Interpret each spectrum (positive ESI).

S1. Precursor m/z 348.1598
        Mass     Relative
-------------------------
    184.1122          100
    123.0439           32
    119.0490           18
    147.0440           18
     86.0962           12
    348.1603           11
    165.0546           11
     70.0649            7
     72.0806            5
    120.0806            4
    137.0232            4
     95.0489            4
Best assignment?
Ion formula probably C22H22NO3+. It comes off at 304 s.
Peak formulas, by exact mass: 348.1603 C22H22NO3+ (precursor); 184.1122 C13H14N+; 165.0546 C9H9O3+; 147.0440 C9H7O2+; 123.0439 C7H7O2+; 120.0806 C8H10N+; 119.0490 C8H7O+; 86.0962 C5H12N+; 72.0806 C4H10N+; 70.0649 C4H8N+
Chance of each structure for C22H21NO3 [M+H]+: 2-(2-benzylanilino)-3-(4-hydroxyphenyl)propanoic acid, O=C(O)C(Cc1ccc(O)cc1)Nc1ccccc1Cc1ccccc1, p=10%; none of these, p=90%

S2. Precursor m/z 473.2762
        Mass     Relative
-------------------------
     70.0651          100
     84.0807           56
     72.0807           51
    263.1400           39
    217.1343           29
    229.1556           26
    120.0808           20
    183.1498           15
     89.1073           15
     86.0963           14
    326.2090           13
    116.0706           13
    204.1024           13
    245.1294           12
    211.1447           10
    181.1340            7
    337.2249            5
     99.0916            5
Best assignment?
C25H37N4O5+; most likely C25H36N4O5 as [M+H]+. No structure assigned. This scan alone may not settle the call. It comes off at 304 s.
Peak formulas, by exact mass: 326.2090 C18H30O5+•; 263.1400 C14H19N2O3+; 245.1294 C14H17N2O2+; 229.1556 C11H21N2O3+; 217.1343 C13H17N2O+; 211.1447 C11H19N2O2+; 204.1024 C12H14NO2+; 183.1498 C10H19N2O+; 181.1340 C10H17N2O+; 120.0808 C8H10N+; 116.0706 C5H10NO2+; 99.0916 C5H11N2+; 89.1073 C4H13N2+; 86.0963 C5H12N+; 84.0807 C5H10N+; 72.0807 C4H10N+; 70.0651 C4H8N+

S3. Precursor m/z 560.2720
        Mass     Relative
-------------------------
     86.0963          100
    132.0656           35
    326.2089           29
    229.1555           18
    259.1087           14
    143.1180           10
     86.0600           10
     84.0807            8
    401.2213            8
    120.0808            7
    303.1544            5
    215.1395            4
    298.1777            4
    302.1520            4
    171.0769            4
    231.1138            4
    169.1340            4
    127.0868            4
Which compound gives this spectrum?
Tentative formulas, best first: C27H38N5O8+, score 0.13. By mass alone: 143.1180 C7H15N2O+, 132.0656 C5H10NO3+, 120.0808 C8H10N+, 86.0963 C5H12N+, 86.0600 C4H8NO+, 84.0807 C5H10N+. Possible markers: 86.0963 (leucine or isoleucine immonium). It comes off at 304 s.

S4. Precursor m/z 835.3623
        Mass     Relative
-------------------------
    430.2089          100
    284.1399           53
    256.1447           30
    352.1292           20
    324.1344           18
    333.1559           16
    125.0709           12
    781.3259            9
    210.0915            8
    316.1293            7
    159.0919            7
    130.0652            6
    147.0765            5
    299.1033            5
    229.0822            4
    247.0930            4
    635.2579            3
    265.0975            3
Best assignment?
By mass alone: 159.0919 C10H11N2+, 130.0652 C9H8N+, 125.0709 C6H9N2O+. It comes off at 305 s.

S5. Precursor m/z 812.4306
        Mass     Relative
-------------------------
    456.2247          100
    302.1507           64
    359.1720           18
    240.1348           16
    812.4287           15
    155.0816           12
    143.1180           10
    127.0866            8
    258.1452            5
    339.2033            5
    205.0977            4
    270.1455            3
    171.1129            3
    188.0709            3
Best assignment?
By mass alone: 155.0816 C7H11N2O2+, 143.1180 C7H15N2O+, 127.0866 C6H11N2O+. It comes off at 306 s.

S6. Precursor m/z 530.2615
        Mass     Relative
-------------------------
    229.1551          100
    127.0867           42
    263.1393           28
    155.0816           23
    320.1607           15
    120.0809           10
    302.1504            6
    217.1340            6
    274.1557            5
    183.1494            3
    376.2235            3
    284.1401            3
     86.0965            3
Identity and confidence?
Ion formula probably C26H36N5O7+. It comes off at 306 s.
Peak formulas, by exact mass: 320.1607 C16H22N3O4+; 302.1504 C16H20N3O3+; 274.1557 C15H20N3O2+; 263.1393 C14H19N2O3+; 229.1551 C11H21N2O3+; 217.1340 C13H17N2O+; 155.0816 C7H11N2O2+; 127.0867 C6H11N2O+; 120.0809 C8H10N+

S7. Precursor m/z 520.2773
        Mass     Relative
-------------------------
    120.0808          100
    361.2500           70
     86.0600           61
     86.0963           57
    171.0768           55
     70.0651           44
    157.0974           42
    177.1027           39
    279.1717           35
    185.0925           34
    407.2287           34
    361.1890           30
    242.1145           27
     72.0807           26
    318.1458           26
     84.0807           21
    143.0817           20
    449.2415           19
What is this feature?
Ion formula probably C25H38N5O7+. It comes off at 306 s.
Peak formulas, by exact mass: 407.2287 C20H31N4O5+; 361.2500 C21H33N2O3+; 361.1890 C20H27NO5+•; 318.1458 C16H20N3O4+; 242.1145 C10H16N3O4+; 185.0925 C8H13N2O3+; 177.1027 C10H13N2O+; 171.0768 C7H11N2O3+; 157.0974 C7H13N2O2+; 143.0817 C6H11N2O2+; 120.0808 C8H10N+; 86.0963 C5H12N+; 86.0600 C4H8NO+; 84.0807 C5H10N+; 72.0807 C4H10N+; 70.0651 C4H8N+

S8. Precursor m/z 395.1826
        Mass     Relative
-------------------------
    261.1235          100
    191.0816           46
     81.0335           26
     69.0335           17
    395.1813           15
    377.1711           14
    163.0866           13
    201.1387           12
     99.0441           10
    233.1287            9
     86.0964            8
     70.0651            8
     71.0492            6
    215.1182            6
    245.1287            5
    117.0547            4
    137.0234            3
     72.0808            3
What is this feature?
Tentative formulas, best first: C19H27N2O7+, score 0.50. Neutral losses: H2O to 377.1711. By mass alone: 99.0441 C5H7O2+, 86.0964 C5H12N+, 81.0335 C5H5O+, 71.0492 C4H7O+, 70.0651 C4H8N+, 69.0335 C4H5O+. It comes off at 307 s.

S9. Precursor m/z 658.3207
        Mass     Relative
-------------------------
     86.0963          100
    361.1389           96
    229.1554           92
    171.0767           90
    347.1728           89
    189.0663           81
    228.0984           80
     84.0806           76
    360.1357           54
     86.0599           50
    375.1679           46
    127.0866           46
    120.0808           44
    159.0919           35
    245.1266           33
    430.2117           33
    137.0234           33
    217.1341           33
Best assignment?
C31H44N7O9+; most likely C31H43N7O9 as [M+H]+. No structure assigned. This scan alone may not settle the call. It comes off at 307 s.
Peak formulas, by exact mass: 361.1389 C18H21N2O6+; 229.1554 C11H21N2O3+; 217.1341 C13H17N2O+; 189.0663 C10H9N2O2+; 171.0767 C7H11N2O3+; 159.0919 C10H11N2+; 137.0234 C7H5O3+; 127.0866 C6H11N2O+; 120.0808 C8H10N+; 86.0963 C5H12N+; 86.0599 C4H8NO+; 84.0806 C5H10N+

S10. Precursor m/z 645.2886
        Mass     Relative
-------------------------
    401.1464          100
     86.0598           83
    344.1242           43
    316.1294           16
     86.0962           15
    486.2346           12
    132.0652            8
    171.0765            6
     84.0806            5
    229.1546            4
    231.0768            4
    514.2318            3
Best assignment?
Tentative formulas, best first: C30H41N6O10+, score 0.11. By mass alone: 171.0765 C7H11N2O3+, 132.0652 C5H10NO3+, 86.0962 C5H12N+, 86.0598 C4H8NO+, 84.0806 C5H10N+. It comes off at 307 s.

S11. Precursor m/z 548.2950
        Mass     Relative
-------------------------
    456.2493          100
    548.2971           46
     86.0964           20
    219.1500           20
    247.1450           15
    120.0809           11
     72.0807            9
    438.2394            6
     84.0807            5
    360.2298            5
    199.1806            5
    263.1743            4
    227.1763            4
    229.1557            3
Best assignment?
By mass alone: 120.0809 C8H10N+, 86.0964 C5H12N+, 84.0807 C5H10N+, 72.0807 C4H10N+. Possible markers: 86.0964 (leucine or isoleucine immonium). It comes off at 307 s.

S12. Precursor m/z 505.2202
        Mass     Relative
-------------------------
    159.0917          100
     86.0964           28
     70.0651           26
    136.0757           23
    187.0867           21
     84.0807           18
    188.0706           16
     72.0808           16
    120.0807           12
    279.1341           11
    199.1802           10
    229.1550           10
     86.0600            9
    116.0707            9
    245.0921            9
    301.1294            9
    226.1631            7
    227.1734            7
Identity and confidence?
Tentative formulas, best first: C26H29N6O5+, score 0.21. By mass alone: 159.0917 C10H11N2+, 136.0757 C8H10NO+, 120.0807 C8H10N+, 116.0707 C5H10NO2+, 86.0964 C5H12N+, 86.0600 C4H8NO+, 84.0807 C5H10N+, 72.0808 C4H10N+, 70.0651 C4H8N+. Possible markers: 159.0917 (tryptophan immonium), 136.0757 (tyrosine immonium), 86.0964 (leucine or isoleucine immonium). It comes off at 307 s.

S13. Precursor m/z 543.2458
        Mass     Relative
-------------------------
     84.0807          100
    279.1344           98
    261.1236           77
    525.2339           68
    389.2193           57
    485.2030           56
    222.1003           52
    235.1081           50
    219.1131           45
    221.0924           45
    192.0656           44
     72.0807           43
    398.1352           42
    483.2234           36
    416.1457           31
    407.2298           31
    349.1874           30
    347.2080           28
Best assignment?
Tentative formulas, best first: C27H35N4O8+, score 0.59. The first would be C27H34N4O8 as [M+H]+. Assuming C27H35N4O8+: peaks explained: 525.2339 C27H33N4O7+, 485.2030 C24H29N4O7+, 483.2234 C25H31N4O6+, 416.1457 C20H22N3O7+, 407.2298 C20H31N4O5+, 398.1352 C20H20N3O6+, 389.2193 C20H29N4O4+, 349.1874 C17H25N4O4+, 279.1344 C14H19N2O4+, 261.1236 C14H17N2O3+, 235.1081 C12H15N2O3+, 221.0924 C11H13N2O3+, 219.1131 C12H15N2O2+, 192.0656 C10H10NO3+, 84.0807 C5H10N+, 72.0807 C4H10N+. Neutral losses: H2O to 525.2339, C2H4O2 to 483.2234. It comes off at 308 s.

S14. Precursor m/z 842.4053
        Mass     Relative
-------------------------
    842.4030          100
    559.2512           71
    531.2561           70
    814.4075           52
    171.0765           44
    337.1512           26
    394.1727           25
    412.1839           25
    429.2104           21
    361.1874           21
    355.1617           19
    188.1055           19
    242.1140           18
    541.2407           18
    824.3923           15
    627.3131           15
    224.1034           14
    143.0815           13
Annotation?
Neutral losses: H2O to 824.3923. By mass alone: 171.0765 C7H11N2O3+, 143.0815 C6H11N2O2+. It comes off at 308 s.

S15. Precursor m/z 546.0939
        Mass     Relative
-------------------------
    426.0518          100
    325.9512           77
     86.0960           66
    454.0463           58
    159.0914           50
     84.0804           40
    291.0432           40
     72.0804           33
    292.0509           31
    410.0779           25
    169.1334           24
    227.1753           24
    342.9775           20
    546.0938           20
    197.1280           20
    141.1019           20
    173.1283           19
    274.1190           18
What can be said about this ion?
By mass alone: 173.1283 C8H17N2O2+, 169.1334 C9H17N2O+, 159.0914 C10H11N2+, 86.0960 C5H12N+, 84.0804 C5H10N+, 72.0804 C4H10N+. Possible markers: 159.0914 (tryptophan immonium), 86.0960 (leucine or isoleucine immonium), 84.0804 (lysine or pipecolate immonium). It comes off at 308 s.

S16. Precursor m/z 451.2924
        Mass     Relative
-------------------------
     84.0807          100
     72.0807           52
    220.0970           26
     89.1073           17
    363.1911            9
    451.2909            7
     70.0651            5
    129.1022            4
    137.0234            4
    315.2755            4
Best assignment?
Tentative formulas, best first: C23H39N4O5+, score 0.49. By mass alone: 89.1073 C4H13N2+, 84.0807 C5H10N+, 72.0807 C4H10N+, 70.0651 C4H8N+. Possible markers: 84.0807 (lysine or pipecolate immonium). It comes off at 309 s.

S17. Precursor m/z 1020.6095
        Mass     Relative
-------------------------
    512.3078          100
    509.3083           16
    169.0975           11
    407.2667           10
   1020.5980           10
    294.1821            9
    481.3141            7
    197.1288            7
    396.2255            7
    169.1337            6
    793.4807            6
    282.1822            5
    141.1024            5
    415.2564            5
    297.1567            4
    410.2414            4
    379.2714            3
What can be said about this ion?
By mass alone: 169.1337 C9H17N2O+, 169.0975 C8H13N2O2+, 141.1024 C7H13N2O+. It comes off at 309 s.

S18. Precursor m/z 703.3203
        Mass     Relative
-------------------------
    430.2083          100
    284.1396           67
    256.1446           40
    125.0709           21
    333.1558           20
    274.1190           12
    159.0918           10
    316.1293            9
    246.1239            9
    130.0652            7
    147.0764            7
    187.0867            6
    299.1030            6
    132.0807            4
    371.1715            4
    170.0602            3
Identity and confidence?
Likely NC(=O)CCC(NC(=O)C(Cc1c[nH]c2ccccc12)NC(=O)C1CCCN1C(=O)C(Cc1c[nH]c2ccccc12)NC(=O)C(N)CO)C(=O)O or a close isomer (C35H42N8O8, [M+H]+). It comes off at 309 s.
Peak formulas, by exact mass: 430.2083 C21H28N5O5+; 316.1293 C16H18N3O4+; 284.1396 C16H18N3O2+; 274.1190 C14H16N3O3+; 256.1446 C15H18N3O+; 246.1239 C13H16N3O2+; 187.0867 C11H11N2O+; 159.0918 C10H11N2+; 147.0764 C5H11N2O3+; 130.0652 C9H8N+; 125.0709 C6H9N2O+
Chance of each structure for C35H42N8O8 [M+H]+: NC(=O)CCC(NC(=O)C(Cc1c[nH]c2ccccc12)NC(=O)C1CCCN1C(=O)C(Cc1c[nH]c2ccccc12)NC(=O)C(N)CO)C(=O)O, p=74%; none of these, p=26%

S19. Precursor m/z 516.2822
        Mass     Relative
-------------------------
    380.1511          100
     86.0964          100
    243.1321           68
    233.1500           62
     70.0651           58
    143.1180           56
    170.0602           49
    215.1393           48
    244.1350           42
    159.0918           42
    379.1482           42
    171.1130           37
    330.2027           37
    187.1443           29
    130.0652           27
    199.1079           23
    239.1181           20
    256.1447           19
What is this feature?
Ion formula probably C26H38N5O6+. It comes off at 310 s.
Peak formulas, by exact mass: 379.1482 C16H21N5O6+•; 330.2027 C15H28N3O5+; 256.1447 C15H18N3O+; 243.1321 C9H17N5O3+•; 239.1181 C15H15N2O+; 233.1500 C10H21N2O4+; 215.1393 C10H19N2O3+; 199.1079 C9H15N2O3+; 187.1443 C9H19N2O2+; 171.1130 C8H15N2O2+; 170.0602 C11H8NO+; 159.0918 C10H11N2+; 143.1180 C7H15N2O+; 130.0652 C9H8N+; 86.0964 C5H12N+; 70.0651 C4H8N+

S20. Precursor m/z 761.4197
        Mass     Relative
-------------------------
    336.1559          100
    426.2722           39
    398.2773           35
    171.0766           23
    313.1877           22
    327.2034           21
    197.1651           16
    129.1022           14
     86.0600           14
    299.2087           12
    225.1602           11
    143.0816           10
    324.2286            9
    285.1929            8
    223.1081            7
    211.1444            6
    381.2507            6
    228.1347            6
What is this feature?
By mass alone: 171.0766 C7H11N2O3+, 143.0816 C6H11N2O2+, 129.1022 C6H13N2O+, 86.0600 C4H8NO+. It comes off at 310 s.

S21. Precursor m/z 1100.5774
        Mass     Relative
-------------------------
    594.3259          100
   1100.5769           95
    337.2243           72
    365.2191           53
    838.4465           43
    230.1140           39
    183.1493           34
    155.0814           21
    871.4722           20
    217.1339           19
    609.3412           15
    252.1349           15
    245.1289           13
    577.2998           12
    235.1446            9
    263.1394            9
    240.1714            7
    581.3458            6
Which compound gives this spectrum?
The ion is C55H78N11O13+. It comes off at 311 s.
Peak formulas, by exact mass: 1100.5769 C55H78N11O13+ (precursor); 337.2243 C17H29N4O3+; 263.1394 C14H19N2O3+; 252.1349 C12H18N3O3+; 245.1289 C14H17N2O2+; 240.1714 C12H22N3O2+; 235.1446 C13H19N2O2+; 230.1140 C9H16N3O4+; 217.1339 C13H17N2O+; 183.1493 C10H19N2O+; 155.0814 C7H11N2O2+

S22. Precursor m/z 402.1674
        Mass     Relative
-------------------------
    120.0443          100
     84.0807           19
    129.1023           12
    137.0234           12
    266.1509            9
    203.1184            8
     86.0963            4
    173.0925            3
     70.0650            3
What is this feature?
By mass alone: 129.1023 C6H13N2O+, 84.0807 C5H10N+. Possible markers: 84.0807 (lysine or pipecolate immonium). It comes off at 311 s.

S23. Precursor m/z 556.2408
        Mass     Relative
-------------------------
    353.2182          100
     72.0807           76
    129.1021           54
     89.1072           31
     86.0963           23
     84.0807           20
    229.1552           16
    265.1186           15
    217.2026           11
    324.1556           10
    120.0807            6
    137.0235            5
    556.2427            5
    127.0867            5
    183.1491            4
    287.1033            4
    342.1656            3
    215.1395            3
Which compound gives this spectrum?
C27H34N5O8+; most likely C27H33N5O8 as [M+H]+. No structure assigned. It comes off at 312 s.
Peak formulas, by exact mass: 556.2427 C27H34N5O8+ (precursor); 353.2182 C17H29N4O4+; 324.1556 C15H22N3O5+; 265.1186 C13H17N2O4+; 229.1552 C11H21N2O3+; 217.2026 C10H25N4O+; 183.1491 C10H19N2O+; 137.0235 C7H5O3+; 129.1021 C6H13N2O+; 127.0867 C6H11N2O+; 120.0807 C8H10N+; 89.1072 C4H13N2+; 86.0963 C5H12N+; 84.0807 C5H10N+; 72.0807 C4H10N+

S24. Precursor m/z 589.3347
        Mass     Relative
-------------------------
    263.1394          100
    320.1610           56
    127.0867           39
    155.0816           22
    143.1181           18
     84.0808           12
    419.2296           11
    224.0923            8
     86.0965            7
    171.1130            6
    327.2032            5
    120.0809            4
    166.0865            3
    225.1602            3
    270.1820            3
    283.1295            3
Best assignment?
Ion formula probably C29H45N6O7+. Another ion of the same compound would help confirm this. It comes off at 312 s.
Peak formulas, by exact mass: 419.2296 C21H31N4O5+; 327.2032 C15H27N4O4+; 320.1610 C16H22N3O4+; 263.1394 C14H19N2O3+; 171.1130 C8H15N2O2+; 155.0816 C7H11N2O2+; 143.1181 C7H15N2O+; 127.0867 C6H11N2O+; 86.0965 C5H12N+; 84.0808 C5H10N+

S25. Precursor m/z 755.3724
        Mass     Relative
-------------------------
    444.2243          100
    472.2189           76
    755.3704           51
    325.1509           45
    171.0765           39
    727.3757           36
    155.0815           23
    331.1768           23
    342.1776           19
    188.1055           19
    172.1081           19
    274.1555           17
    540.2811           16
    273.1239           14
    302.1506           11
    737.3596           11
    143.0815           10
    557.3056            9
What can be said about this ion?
Neutral losses: H2O to 737.3596, CO to 727.3757. By mass alone: 172.1081 C7H14N3O2+, 171.0765 C7H11N2O3+, 155.0815 C7H11N2O2+, 143.0815 C6H11N2O2+. It comes off at 312 s.

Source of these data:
Organism or sample type: Burkholderia
MS platform: Orbitrap ID-X
Medium: 2S4G
Extract: butanol
Method: Orbitrap ID-X LC-MS/MS
Project: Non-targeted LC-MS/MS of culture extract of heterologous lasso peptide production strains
